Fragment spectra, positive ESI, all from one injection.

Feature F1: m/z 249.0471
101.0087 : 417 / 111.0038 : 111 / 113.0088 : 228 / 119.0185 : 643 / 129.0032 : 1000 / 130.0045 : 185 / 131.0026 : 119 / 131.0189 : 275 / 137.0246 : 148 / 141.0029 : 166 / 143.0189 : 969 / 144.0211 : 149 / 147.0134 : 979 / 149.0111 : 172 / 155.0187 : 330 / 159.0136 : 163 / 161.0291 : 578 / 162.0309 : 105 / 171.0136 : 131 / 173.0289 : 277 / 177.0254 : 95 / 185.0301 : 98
Probably not a sample metabolite as such: calcium adduct ion, CaC11H14N2Cl+. Estimated probability 0.58. RT 0.2 min.

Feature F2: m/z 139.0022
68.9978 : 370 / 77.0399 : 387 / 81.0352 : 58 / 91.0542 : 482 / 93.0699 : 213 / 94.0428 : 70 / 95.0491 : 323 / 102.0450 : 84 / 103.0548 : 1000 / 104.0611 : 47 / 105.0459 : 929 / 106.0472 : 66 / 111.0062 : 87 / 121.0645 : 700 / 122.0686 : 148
The ion is C6H3O4+. Possibly formed in the source. Much of the strong signal is not assigned to this ion. RT 0.4 min.

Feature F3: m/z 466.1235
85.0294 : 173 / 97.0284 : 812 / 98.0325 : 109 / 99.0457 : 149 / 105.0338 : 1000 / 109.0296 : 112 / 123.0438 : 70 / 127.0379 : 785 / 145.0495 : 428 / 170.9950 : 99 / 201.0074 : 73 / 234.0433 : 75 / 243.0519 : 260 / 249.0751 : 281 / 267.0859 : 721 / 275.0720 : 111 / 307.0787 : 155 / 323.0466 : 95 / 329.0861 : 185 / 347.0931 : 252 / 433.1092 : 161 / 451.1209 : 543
Low-mass fragments fit 123.0438 C7H7O2+, 97.0284 C5H5O2+. No formula scored well. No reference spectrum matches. RT 1.7 min.

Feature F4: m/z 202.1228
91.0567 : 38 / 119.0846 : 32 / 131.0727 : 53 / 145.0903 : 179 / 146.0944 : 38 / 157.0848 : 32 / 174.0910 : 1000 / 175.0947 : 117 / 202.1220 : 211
Best ion formula, uncertain: C13H16NO+. This spectrum alone may not be enough to confirm it. Estimated probability 0.84. RT 3.8 min.
Assigned peaks: m/z 174.0910 C11H12NO+ (loss of C2H4); m/z 202.1220 C13H16NO+ precursor
Candidates for C13H15NO [M+H]+, with the chance of each: 6-ethoxy-2,4-dimethylquinoline, CCOc1ccc2nc(C)cc(C)c2c1 47%; other 53%

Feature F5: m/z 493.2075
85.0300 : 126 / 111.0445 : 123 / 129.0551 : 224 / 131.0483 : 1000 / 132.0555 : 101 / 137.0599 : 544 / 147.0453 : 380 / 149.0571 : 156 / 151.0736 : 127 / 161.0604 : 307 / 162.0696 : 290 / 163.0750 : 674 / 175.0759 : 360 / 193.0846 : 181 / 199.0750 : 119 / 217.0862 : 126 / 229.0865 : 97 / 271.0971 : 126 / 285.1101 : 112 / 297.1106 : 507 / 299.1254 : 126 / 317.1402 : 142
Low-mass fragments fit 137.0599 C8H9O2+, 132.0555 C7H6N3+, 129.0551 C6H9O3+, 111.0445 C6H7O2+. No formula scored well. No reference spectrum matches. RT 3.9 min.

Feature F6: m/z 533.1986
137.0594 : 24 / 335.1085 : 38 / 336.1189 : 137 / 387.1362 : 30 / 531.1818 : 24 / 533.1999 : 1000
Formula candidates: C22H33N2O13+, score 0.29. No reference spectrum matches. RT 3.9 min.

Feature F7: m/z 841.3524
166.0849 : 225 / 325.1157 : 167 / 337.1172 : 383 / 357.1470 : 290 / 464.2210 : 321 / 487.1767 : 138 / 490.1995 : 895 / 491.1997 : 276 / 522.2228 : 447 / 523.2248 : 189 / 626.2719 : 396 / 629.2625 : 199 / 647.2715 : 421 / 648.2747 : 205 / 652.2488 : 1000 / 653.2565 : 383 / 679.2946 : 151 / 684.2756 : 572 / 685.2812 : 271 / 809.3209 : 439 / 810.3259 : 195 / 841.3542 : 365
Tentatively COC(=O)C1C(=O)c2c([nH]c(Cc3[nH]c(C=O)c(C)c3CCOC3OC(CO)C(O)C(O)C3O)c2C)C1c1[nH]c(CC2NC(=O)C(C(O)CO)=C2C)c(C)c1CCC(=O)O or a related isomer (C41H52N4O15, [M+H]+). Likely class: Tetrapyrroles and derivatives. Estimated probability 0.69. RT 4.0 min.
Assigned peaks: m/z 166.0849 C7H10N4O+•; m/z 325.1157 C15H19NO7+•; m/z 337.1172 C19H17N2O4+; m/z 464.2210 C31H30NO3+; m/z 522.2228 C28H32N3O7+; m/z 626.2719 C32H40N3O10+; m/z 652.2488 C33H38N3O11+; m/z 684.2756 C34H42N3O12+; m/z 809.3209 C40H49N4O14+ (loss of CH4O); m/z 841.3542 C41H53N4O15+ precursor
Candidates for C41H52N4O15 [M+H]+, with the chance of each: COC(=O)C1C(=O)c2c([nH]c(Cc3[nH]c(C=O)c(C)c3CCOC3OC(CO)C(O)C(O)C3O)c2C)C1c1[nH]c(CC2NC(=O)C(C(O)CO)=C2C)c(C)c1CCC(=O)O 69%; other 31%

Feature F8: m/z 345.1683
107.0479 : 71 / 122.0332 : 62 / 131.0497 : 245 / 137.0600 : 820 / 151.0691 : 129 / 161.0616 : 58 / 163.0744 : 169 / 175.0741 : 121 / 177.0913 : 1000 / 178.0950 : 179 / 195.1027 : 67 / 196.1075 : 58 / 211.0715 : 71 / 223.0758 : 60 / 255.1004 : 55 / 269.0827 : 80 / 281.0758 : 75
Low-mass fragments fit 137.0600 C8H9O2+. No formula scored well. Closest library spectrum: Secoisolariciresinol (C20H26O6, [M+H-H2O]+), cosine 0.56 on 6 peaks; too weak to name it. RT 4.0 min.

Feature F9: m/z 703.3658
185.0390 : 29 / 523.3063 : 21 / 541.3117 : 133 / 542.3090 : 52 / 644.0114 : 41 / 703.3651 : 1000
Ion C36H56NaO12+, likely [M+Na]+ of C36H56O12; structure open. Estimated probability 0.83. RT 4.5 min.
Assigned peaks: m/z 541.3117 C30H46NaO7+; m/z 542.3090 C28H46O10+•; m/z 703.3651 C36H56NaO12+ precursor
Candidates for C36H56O12 [M+Na]+, with the chance of each: CC1(C)CCC2(C(=O)OC3OC(CO)C(O)C(O)C3O)CCC3(C)C(=CCC4C5(C)CC(O)C(O)C(C)(C(=O)O)C5CCC43C)C2C1O 12%; Suavissimoside R1, CC1CCC2(C(=O)OC3OC(CO)C(O)C(O)C3O)CCC3(C)C(=CCC4C5(C)CC(O)C(O)C(C)(C(=O)O)C5CCC43C)C2C1(C)O 10%; CC1(C)CCC2(C(=O)OC3OC(CO)C(O)C(O)C3O)CCC3(C)C(=CCC4C5(C)CC(O)C(O)C(C)(OC=O)C5CCC43C)C2C1O 6%; CC1CCC2(C(=O)OC3OC(CO)C(O)C(O)C3O)CCC3(C)C(=CCC4C5(C)CC(O)C(O)C(C)(OC=O)C5CCC43C)C2C1(C)O 5%; CC1(C)CCC2(C(=O)OC3OC(CO)C(O)C(O)C3O)CCC3(C)C(=CC(=O)C4C5(C)CC(O)C(O)C(C)(CO)C5CCC43C)C2C1O 4%; other 63%

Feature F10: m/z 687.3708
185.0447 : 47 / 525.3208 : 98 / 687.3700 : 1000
The ion is C36H56NaO11+. Estimated probability 0.99. RT 4.6 min.
Assigned peaks: m/z 185.0447 C8H9O5+; m/z 687.3700 C36H56NaO11+ precursor

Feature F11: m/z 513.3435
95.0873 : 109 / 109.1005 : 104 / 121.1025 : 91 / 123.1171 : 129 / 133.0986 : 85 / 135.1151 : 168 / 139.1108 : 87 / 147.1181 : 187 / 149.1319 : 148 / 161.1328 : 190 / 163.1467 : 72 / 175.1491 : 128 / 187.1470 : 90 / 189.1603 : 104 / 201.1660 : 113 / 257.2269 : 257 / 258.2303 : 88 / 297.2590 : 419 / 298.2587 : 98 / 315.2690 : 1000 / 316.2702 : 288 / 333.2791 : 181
Losses from the precursor: C6H12O6 to 333.2791. Low-mass fragments fit 161.1328 C12H17+, 149.1319 C11H17+, 123.1171 C9H15+, 109.1005 C8H13+. No formula scored well. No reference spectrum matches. RT 4.7 min.

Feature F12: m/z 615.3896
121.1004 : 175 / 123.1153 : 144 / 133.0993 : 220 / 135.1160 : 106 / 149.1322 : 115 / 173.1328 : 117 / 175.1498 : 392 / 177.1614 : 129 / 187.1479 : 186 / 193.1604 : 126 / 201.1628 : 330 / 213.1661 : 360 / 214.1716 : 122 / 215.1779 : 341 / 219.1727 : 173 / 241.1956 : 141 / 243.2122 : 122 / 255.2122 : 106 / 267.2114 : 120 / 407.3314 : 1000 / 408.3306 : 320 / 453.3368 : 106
Losses from the precursor: C6H10O5 to 453.3368. Low-mass fragments fit 173.1328 C13H17+, 149.1322 C11H17+. No formula scored well. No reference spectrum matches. RT 5.0 min.

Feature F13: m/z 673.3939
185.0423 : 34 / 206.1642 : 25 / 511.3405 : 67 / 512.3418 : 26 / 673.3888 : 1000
Tentatively Rosamultin, CC1CCC2(C(=O)OC3OC(CO)C(O)C(O)C3O)CCC3(C)C(=CCC4C5(C)CC(O)C(O)C(C)(C)C5CCC43C)C2C1(C)O or a related isomer (C36H58O10, [M+Na]+). Estimated probability 0.64. RT 5.0 min.
Assigned peaks: m/z 185.0423 C6H10NaO5+; m/z 511.3405 C30H48NaO5+; m/z 673.3888 C36H58NaO10+ precursor
Candidates for C36H58O10 [M+Na]+, with the chance of each: Pedunculoside, CC1CCC2(C(=O)OC3OC(CO)C(O)C(O)C3O)CCC3(C)C(=CCC4C5(C)CCC(O)C(C)(CO)C5CCC43C)C2C1(C)O 8%; Rosamultin, CC1CCC2(C(=O)OC3OC(CO)C(O)C(O)C3O)CCC3(C)C(=CCC4C5(C)CC(O)C(O)C(C)(C)C5CCC43C)C2C1(C)O 6%; CC1C(CO)CCC2(C(=O)OC3OC(CO)C(O)C(O)C3O)CCC3(C)C(=CCC4C5(C)CC(O)C(O)C(C)(C)C5CCC43C)C12 4%; other 82%

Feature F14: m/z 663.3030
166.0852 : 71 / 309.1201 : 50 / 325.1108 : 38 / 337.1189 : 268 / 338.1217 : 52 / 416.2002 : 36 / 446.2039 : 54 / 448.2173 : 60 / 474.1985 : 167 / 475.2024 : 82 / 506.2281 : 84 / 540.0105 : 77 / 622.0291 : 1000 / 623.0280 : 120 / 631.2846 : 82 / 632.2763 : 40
The ion is C35H43N4O9+. A better scan would help confirm this. Much of the strong signal is not assigned to this ion. RT 5.1 min.

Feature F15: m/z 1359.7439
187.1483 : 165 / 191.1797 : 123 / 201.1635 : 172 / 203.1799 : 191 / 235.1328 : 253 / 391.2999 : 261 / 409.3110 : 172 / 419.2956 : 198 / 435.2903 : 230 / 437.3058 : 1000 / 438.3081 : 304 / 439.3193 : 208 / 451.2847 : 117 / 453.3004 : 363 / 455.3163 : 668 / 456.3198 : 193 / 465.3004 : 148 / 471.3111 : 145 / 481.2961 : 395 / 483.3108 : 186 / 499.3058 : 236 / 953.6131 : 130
Likely Coreanoside F1, CC1CCC2(C(=O)OC3OC(CO)C(O)C(O)C3O)CCC3(C)C(=CCC4C5(C)CC(O)C(O)C(C)(C(=O)OC6C(O)CC7(C)C(CCC8(C)C7CC=C7C9C(C(=O)OC%10OC(CO)C(O)C(O)C%10O)(CCC(C)C9(C)O)CCC78C)C6(CO)C(=O)O)C5CCC43C)C2C1(C)O or a close isomer (C72H110O24, [M+H]+). Estimated probability 0.86. RT 5.2 min.
Assigned peaks: m/z 187.1483 C14H19+; m/z 191.1797 C14H23+; m/z 201.1635 C15H21+; m/z 203.1799 C15H23+; m/z 235.1328 C14H19O3+; m/z 391.2999 C28H39O+; m/z 409.3110 C28H41O2+; m/z 419.2956 C29H39O2+; m/z 435.2903 C29H39O3+; m/z 437.3058 C29H41O3+; m/z 439.3193 C29H43O3+; m/z 451.2847 C29H39O4+; m/z 453.3004 C29H41O4+; m/z 455.3163 C29H43O4+; m/z 465.3004 C30H41O4+; m/z 471.3111 C29H43O5+; m/z 481.2961 C30H41O5+; m/z 483.3108 C30H43O5+; m/z 499.3058 C30H43O6+; m/z 953.6131 C59H85O10+
Candidates for C72H110O24 [M+H]+, with the chance of each: Coreanoside F1, CC1CCC2(C(=O)OC3OC(CO)C(O)C(O)C3O)CCC3(C)C(=CCC4C5(C)CC(O)C(O)C(C)(C(=O)OC6C(O)CC7(C)C(CCC8(C)C7CC=C7C9C(C(=O)OC%10OC(CO)C(O)C(O)C%10O)(CCC(C)C9(C)O)CCC78C)C6(CO)C(=O)O)C5CCC43C)C2C1(C)O 27%; CC1(C)CCC2(C(=O)OC3OC(CO)C(O)C(O)C3O)CCC3(C)C(=CCC4C5(C)CC(O)C(O)C(C)(C(=O)OC6C(O)CC7(C)C(CCC8(C)C7CC=C7C9C(O)C(C)(C)CCC9(C(=O)OC9OC(CO)C(O)C(O)C9O)CCC78C)C6(CO)C(=O)O)C5CCC43C)C2C1O 7%; other 66%

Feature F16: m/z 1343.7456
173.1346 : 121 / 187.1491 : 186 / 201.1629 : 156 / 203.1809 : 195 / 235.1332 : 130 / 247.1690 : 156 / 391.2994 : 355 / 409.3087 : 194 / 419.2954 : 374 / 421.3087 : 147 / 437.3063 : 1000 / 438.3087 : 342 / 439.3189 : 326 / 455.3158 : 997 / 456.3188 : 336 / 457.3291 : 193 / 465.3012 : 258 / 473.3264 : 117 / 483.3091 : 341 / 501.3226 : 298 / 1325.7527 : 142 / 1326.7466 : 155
Tentatively CC1CCC2(C(=O)OC3OC(CO)C(O)C(O)C3O)CCC3(C)C(=CCC4C5(C)CC(O)C(OC(=O)C6(C)C(O)C(O)CC7(C)C6CCC6(C)C7CC=C7C8C(O)C(C)(C)CCC8(C(=O)OC8OC(CO)C(O)C(O)C8O)CCC76C)C(C)(C(=O)O)C5CCC43C)C2C1(C)O or a related isomer (C72H110O23, [M+H]+). Estimated probability 0.51. RT 5.3 min.
Assigned peaks: m/z 187.1491 C14H19+; m/z 201.1629 C15H21+; m/z 235.1332 C14H19O3+; m/z 247.1690 C16H23O2+; m/z 391.2994 C28H39O+; m/z 409.3087 C28H41O2+; m/z 419.2954 C29H39O2+; m/z 421.3087 C29H41O2+; m/z 437.3063 C29H41O3+; m/z 439.3189 C29H43O3+; m/z 455.3158 C29H43O4+; m/z 465.3012 C30H41O4+; m/z 473.3264 C29H45O5+; m/z 483.3091 C30H43O5+; m/z 501.3226 C30H45O6+; m/z 1326.7466 C72H110O22+•
Candidates for C72H110O23 [M+H]+, with the chance of each: CC1CCC2(C(=O)OC3OC(CO)C(O)C(O)C3O)CCC3(C)C(=CCC4C5(C)CC(O)C(O)C(C)(C(=O)OC6C(O)CC7(C)C(CCC8(C)C7CC=C7C9C(C(=O)OC%10OC(CO)C(O)C(O)C%10O)(CCC(C)C9(C)O)CCC78C)C6(C)C(=O)O)C5CCC43C)C2C1(C)O 18%; CC1CCC2(C(=O)OC3OC(CO)C(O)C(O)C3O)CCC3(C)C(=CCC4C5(C)CC(O)C(OC(=O)C6(C)C(O)C(O)CC7(C)C6CCC6(C)C7CC=C7C8C(O)C(C)(C)CCC8(C(=O)OC8OC(CO)C(O)C(O)C8O)CCC76C)C(C)(C(=O)O)C5CCC43C)C2C1(C)O 10%; CC1CCC2(C(=O)OC3OC(CO)C(O)C(O)C3O)CCC3(C)C(=CCC4C5(C)CC(O)C(O)C(C)(C(=O)OC6C(O)CC7(C)C(CCC8(C)C7CC=C7C9C(O)C(C)(C)CCC9(C(=O)OC9OC(CO)C(O)C(O)C9O)CCC78C)C6(C)C(=O)O)C5CCC43C)C2C1(C)O 5%; other 67%

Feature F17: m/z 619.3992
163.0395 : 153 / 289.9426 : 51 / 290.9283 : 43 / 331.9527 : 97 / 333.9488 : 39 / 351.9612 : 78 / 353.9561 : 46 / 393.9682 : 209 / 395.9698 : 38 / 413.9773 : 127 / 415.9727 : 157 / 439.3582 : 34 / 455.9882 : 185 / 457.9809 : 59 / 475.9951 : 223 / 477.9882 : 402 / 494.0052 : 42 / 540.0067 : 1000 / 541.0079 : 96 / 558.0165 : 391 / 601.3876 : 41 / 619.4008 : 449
Best ion formula, uncertain: C30H60NaO11+. Much of the strong signal is not assigned to this ion. RT 7.9 min.

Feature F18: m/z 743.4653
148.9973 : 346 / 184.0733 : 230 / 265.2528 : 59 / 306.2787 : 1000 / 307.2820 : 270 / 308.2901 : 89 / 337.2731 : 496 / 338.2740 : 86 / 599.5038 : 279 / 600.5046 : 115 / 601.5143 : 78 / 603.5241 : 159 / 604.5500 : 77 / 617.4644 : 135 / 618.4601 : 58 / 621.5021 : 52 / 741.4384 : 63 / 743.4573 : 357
Best ion formula, uncertain: C41H69NaO8P+. A better scan would help confirm this. RT 8.8 min.

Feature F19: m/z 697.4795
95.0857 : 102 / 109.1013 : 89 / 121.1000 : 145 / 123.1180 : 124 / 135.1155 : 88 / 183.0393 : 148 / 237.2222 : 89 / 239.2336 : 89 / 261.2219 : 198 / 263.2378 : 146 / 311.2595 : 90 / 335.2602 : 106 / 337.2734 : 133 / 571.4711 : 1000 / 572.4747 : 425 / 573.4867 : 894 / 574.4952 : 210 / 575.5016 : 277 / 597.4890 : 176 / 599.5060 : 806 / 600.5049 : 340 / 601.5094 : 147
Ion C39H70O8P+, likely [M+H]+ of C39H69O8P; structure open. Estimated probability 0.85. RT 9.3 min.
Assigned peaks: m/z 95.0857 C7H11+; m/z 109.1013 C8H13+; m/z 237.2222 C16H29O+; m/z 261.2219 C18H29O+; m/z 263.2378 C18H31O+; m/z 337.2734 C21H37O3+; m/z 571.4711 C37H63O4+; m/z 573.4867 C37H65O4+; m/z 574.4952 C37H66O4+•; m/z 575.5016 C37H67O4+; m/z 597.4890 C39H65O4+ (loss of H5O4P)

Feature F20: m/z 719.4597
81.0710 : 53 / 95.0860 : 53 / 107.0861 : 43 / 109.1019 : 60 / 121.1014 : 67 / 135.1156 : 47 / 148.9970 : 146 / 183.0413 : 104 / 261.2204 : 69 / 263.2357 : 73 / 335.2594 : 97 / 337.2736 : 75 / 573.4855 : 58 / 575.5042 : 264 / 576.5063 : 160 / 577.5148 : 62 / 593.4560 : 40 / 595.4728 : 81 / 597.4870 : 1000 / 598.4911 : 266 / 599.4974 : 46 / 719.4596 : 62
Best ion formula, uncertain: C39H69NaO8P+. Estimated probability 0.68. RT 9.4 min.
Assigned peaks: m/z 95.0860 C7H11+; m/z 107.0861 C8H11+; m/z 109.1019 C8H13+; m/z 121.1014 C9H13+; m/z 148.9970 C2H7NaO4P+; m/z 261.2204 C18H29O+; m/z 335.2594 C21H35O3+; m/z 337.2736 C21H37O3+; m/z 575.5042 C37H67O4+; m/z 597.4870 C37H66NaO4+; m/z 719.4596 C39H69NaO8P+ precursor

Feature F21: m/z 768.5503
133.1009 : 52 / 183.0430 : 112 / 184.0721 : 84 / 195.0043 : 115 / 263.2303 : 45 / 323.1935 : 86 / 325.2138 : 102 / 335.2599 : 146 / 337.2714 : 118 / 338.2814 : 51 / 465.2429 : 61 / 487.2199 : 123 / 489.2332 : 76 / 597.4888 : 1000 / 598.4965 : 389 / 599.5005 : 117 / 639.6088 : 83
Best ion formula, uncertain: C43H79NO8P+. Estimated probability 0.86. RT 10.0 min.
Assigned peaks: m/z 133.1009 C10H13+; m/z 195.0043 C5H8O6P+; m/z 325.2138 C15H34O5P+; m/z 335.2599 C24H33N+•; m/z 338.2814 C17H41NO3P+; m/z 597.4888 C39H65O4+

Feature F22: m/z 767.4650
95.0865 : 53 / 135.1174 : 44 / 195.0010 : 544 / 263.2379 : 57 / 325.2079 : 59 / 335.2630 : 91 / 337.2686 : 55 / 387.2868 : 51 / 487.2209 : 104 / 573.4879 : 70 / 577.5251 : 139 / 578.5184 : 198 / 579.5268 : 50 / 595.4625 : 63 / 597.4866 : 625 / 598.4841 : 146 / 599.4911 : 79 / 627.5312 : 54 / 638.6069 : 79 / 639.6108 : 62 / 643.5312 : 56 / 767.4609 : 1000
Best ion formula, uncertain: C43H69NaO8P+. Another ion of the same compound would help confirm this. RT 10.2 min.

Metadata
Source given for the study: food metagenome
Acquired on: maXis
Sample: method: dilution 1x; material: raspberry
Dataset: GFOP - subsets - Qemistree
Accession: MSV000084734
